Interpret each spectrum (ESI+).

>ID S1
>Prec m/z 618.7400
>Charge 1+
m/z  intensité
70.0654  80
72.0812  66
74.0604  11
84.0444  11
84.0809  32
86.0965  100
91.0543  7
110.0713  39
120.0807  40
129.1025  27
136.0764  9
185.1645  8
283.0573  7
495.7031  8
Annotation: By mass alone: 120.0807 C8H10N+, 110.0713 C5H8N3+, 86.0965 C5H12N+, 72.0812 C4H10N+, 70.0654 C4H8N+. No confident formula. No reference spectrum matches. RT 4.5 min.

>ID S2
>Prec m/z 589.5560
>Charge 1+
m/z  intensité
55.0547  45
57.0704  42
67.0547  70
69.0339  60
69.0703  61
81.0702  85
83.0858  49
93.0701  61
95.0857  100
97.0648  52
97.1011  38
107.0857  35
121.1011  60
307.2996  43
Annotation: Main product ions: 121.1011 C9H13+, 95.0857 C7H11+, 93.0701 C7H9+, 81.0702 C6H9+, 69.0703 C5H9+, 67.0547 C5H7+. Ion C39H73O3+, likely [M+H]+ of C39H72O3; structure open. RT 9.1 min.
Chance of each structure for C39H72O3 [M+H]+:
  12% CCCCCCCCC=CCCCCCCCC(=O)CCCOC(=O)CCCCCCCC=CCCCCCCCC (in silico)
  7% 19-(hydroxymethyl)octatriaconta-9,29-diene-18,21-dione, CCCCCCCCC=CCCCCCCCC(=O)CC(CO)C(=O)CCCCCCCC=CCCCCCCCC
  6% CCCCCCCCC=CCCCCCCCC(=O)C(C)(CO)C(=O)CCCCCCCC=CCCCCCCCC
  75% other

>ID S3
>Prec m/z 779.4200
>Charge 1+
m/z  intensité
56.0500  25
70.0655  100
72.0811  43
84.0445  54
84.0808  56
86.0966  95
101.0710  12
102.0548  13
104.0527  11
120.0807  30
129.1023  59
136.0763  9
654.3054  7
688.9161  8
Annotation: By mass alone: 129.1023 C6H13N2O+, 86.0966 C5H12N+, 84.0808 C5H10N+, 84.0445 C4H6NO+, 70.0655 C4H8N+. No confident formula. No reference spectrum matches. RT 4.2 min.

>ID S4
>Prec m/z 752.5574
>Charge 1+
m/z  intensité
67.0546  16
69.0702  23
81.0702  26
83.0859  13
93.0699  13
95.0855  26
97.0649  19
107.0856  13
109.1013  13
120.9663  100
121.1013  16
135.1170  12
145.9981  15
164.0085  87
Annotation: Ion formula probably C41H80NNaO7P+. Class: Glycerophospholipids. RT 8.8 min.

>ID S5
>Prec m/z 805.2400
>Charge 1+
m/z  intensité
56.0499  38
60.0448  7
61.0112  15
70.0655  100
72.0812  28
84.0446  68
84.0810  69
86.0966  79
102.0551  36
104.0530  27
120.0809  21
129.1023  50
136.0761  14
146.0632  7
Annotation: By mass alone: 129.1023 C6H13N2O+, 86.0966 C5H12N+, 84.0810 C5H10N+, 84.0446 C4H6NO+, 70.0655 C4H8N+. No confident formula. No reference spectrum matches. RT 4.1 min.

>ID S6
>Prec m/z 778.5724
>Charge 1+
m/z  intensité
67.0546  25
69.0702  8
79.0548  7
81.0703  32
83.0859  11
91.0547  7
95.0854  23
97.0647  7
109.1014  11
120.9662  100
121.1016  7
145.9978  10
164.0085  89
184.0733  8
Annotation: Ion formula probably C45H81NO7P+. A better scan would help confirm this. RT 9.4 min.

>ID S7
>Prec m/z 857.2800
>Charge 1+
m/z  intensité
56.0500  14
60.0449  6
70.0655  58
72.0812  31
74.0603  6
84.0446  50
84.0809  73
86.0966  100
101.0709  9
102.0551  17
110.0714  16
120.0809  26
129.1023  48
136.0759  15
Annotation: By mass alone: 129.1023 C6H13N2O+, 86.0966 C5H12N+, 84.0809 C5H10N+, 84.0446 C4H6NO+, 70.0655 C4H8N+. No confident formula. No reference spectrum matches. RT 4.5 min.

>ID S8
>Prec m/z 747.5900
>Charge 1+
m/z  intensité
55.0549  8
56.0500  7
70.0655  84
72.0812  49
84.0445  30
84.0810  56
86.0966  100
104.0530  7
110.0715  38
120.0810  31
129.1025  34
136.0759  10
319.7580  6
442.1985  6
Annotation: By mass alone: 110.0715 C5H8N3+, 86.0966 C5H12N+, 84.0810 C5H10N+, 72.0812 C4H10N+, 70.0655 C4H8N+. No confident formula. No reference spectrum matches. RT 4.4 min.

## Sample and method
Source: Mus musculus
Mass spectrometer: Q Exactive
Preparation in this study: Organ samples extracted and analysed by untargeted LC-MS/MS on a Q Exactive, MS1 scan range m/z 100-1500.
Sample: sex: female
Data set: ABX 3D Mouse Plates 22-28
Keywords: 3DMouse
Accession: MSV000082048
